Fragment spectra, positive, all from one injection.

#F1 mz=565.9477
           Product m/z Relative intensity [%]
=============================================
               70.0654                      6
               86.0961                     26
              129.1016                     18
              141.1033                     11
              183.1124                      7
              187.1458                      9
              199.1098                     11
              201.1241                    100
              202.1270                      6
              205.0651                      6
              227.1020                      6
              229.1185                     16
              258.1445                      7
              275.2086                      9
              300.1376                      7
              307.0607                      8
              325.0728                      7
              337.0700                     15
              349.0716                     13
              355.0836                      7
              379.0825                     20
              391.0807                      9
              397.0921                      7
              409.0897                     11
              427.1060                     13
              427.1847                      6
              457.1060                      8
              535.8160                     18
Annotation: Low-mass fragments fit 141.1033 C7H13N2O+, 86.0961 C5H12N+, 70.0654 C4H8N+. Possible markers: 86.0961 (leucine or isoleucine immonium). tR 3.2 min.

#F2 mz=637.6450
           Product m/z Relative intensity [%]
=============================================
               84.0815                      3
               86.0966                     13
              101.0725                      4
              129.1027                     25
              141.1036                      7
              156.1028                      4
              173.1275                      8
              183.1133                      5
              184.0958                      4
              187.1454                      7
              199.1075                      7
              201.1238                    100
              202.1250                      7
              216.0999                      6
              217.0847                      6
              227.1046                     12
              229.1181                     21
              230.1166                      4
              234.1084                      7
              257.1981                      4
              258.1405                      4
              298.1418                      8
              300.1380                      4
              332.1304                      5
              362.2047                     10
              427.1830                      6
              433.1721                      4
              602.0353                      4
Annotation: Low-mass fragments fit 129.1027 C6H13N2O+, 86.0966 C5H12N+. tR 3.2 min.

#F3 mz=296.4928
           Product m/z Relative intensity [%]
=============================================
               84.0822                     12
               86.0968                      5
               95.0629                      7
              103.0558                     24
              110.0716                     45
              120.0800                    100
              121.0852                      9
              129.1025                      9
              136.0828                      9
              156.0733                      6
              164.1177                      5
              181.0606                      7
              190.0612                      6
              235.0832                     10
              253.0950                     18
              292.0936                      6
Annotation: Low-mass fragments fit 86.0968 C5H12N+. tR 3.0 min.

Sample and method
Sample origin: Acinonyx jubatus
Acquired on: maXis
Sample: material: feces; health: healthy; treatment: pre-transition diet
Dataset: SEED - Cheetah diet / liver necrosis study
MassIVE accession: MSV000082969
